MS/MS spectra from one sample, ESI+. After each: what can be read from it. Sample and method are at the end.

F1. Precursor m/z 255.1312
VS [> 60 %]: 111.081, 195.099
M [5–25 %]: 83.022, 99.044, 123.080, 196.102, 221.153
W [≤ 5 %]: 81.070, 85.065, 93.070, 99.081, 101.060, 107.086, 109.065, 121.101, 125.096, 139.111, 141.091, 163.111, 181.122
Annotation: Small ions: 111.081 C7H11O+, 99.044 C5H7O2+. No confident formula. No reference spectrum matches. Eluted at 2.6 min.

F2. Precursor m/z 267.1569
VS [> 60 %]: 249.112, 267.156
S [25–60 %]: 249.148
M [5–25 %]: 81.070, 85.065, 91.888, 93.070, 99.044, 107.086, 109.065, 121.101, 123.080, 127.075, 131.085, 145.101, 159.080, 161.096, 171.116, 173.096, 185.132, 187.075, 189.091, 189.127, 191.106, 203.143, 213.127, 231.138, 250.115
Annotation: Best ion formula, uncertain: C13H24NaO4+. This scan alone may not settle the call. Eluted at 2.6 min.

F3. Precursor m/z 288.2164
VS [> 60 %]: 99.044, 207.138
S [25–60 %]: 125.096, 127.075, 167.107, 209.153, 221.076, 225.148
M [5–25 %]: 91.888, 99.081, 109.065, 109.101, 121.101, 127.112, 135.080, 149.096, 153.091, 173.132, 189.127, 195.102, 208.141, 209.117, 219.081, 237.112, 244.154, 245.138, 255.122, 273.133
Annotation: Likely formula C15H26O4 ([M+NH4]+, ion C15H30NO4+). (p = 0.79). Eluted at 2.6 min.
Annotated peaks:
  99.044 = C5H7O2+ loss of C10H23NO2
  99.081 = C6H11O+ loss of C9H19NO3
  109.065 = C7H9O+ loss of C8H21NO3
  109.101 = C8H13+ loss of C7H17NO4
  121.101 = C9H13+ loss of C6H17NO4
  125.096 = C8H13O+ loss of C7H17NO3
  127.075 = C7H11O2+ loss of C8H19NO2
  127.112 = C8H15O+ loss of C7H15NO3
  135.080 = C9H11O+ loss of C6H19NO3
  149.096 = C10H13O+ loss of C5H17NO3
  153.091 = C9H13O2+ loss of C6H17NO2
  173.132 = C13H17+ loss of C2H13NO4
  189.127 = C13H17O+ loss of C2H13NO3
  207.138 = C13H19O2+ loss of C2H11NO2
  209.153 = C13H21O2+ loss of C2H9NO2
  225.148 = C13H21O3+ loss of C2H9NO
  244.154 = C12H22NO4+ loss of C3H8

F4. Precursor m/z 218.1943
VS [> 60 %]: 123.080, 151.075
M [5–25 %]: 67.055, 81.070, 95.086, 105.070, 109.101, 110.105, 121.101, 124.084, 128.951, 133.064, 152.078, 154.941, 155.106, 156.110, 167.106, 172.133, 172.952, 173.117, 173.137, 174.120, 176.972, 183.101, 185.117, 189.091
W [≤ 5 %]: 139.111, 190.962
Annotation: No confident formula. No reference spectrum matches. Eluted at 2.6 min.

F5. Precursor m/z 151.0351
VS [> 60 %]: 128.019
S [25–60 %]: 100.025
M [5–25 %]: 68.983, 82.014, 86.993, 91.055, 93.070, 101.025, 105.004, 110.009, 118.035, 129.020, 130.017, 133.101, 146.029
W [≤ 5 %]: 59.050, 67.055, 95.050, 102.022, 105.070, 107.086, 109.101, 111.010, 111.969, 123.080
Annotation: Likely magnesium adduct ion: MgC5H7N2O2+. (p = 0.79). Eluted at 2.6 min.

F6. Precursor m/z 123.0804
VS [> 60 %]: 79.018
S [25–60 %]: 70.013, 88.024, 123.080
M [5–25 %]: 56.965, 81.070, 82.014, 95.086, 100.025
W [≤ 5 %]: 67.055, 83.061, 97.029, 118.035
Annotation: Likely formula C8H10O ([M+H]+, ion C8H11O+). Eluted at 2.6 min.

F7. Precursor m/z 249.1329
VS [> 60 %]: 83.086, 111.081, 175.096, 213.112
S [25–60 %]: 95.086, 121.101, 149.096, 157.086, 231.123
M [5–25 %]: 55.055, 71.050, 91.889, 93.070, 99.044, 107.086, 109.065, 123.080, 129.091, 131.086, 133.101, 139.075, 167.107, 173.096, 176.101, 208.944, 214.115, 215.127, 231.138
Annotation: A weak lead: MG 8:1;O2, C11H20O6, [M+H]+. (p = 0.55). Eluted at 2.6 min.
Annotated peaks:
  55.055 = C4H7+ loss of C7H14O6
  71.050 = C4H7O+ loss of C7H14O5
  83.086 = C6H11+ loss of C5H10O6
  93.070 = C7H9+ loss of C4H12O6
  95.086 = C7H11+ loss of C4H10O6
  99.044 = C5H7O2+ loss of C6H14O4
  107.086 = C8H11+ loss of C3H10O6
  109.065 = C7H9O+ loss of C4H12O5
  111.081 = C7H11O+ loss of C4H10O5
  121.101 = C9H13+ loss of C2H8O6
  123.080 = C8H11O+ loss of C3H10O5
  129.091 = C7H13O2+ loss of C4H8O4
  131.086 = C10H11+ loss of CH10O6
  133.101 = C10H13+ loss of CH8O6
  139.075 = C8H11O2+ loss of C3H10O4
  149.096 = C10H13O+ loss of CH8O5
  157.086 = C8H13O3+ loss of C3H8O3
  167.107 = C10H15O2+ loss of CH6O4
  175.096 = C8H15O4+ loss of C3H6O2
  213.112 = C11H17O4+ loss of 2 H2O
  231.123 = C11H19O5+ loss of H2O

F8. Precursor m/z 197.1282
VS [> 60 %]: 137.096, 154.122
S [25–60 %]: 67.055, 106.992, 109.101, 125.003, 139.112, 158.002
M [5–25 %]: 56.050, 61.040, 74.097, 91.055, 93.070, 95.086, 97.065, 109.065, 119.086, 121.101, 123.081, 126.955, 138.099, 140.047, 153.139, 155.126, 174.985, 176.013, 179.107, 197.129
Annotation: Best ion formula, uncertain: C10H17N2O2+. (p = 0.76). Eluted at 2.6 min.
Annotated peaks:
  56.050 = C3H6N+ loss of C7H11NO2
  67.055 = C5H7+ loss of C5H10N2O2
  74.097 = C4H12N+ loss of C6H5NO2
  91.055 = C7H7+ loss of C3H10N2O2
  93.070 = C7H9+ loss of C3H8N2O2
  95.086 = C7H11+ loss of C3H6N2O2
  97.065 = C6H9O+ loss of C4H8N2O
  109.065 = C7H9O+ loss of C3H8N2O
  109.101 = C8H13+ loss of C2H4N2O2
  119.086 = C9H11+ loss of CH6N2O2
  121.101 = C9H13+ loss of CH4N2O2
  123.081 = C8H11O+ loss of C2H6N2O
  137.096 = C9H13O+ loss of CH4N2O
  139.112 = C9H15O+ loss of CH2N2O
  153.139 = C9H17N2+ loss of CO2
  154.122 = C9H16NO+ loss of HNCO
  197.129 = C10H17N2O2+ (precursor)

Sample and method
Sample origin: Homo sapiens
Mass spectrometer: Q Exactive
Study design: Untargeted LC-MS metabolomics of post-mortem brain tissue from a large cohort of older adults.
Material: brain tissue
Dataset: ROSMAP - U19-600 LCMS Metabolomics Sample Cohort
Tags: brain
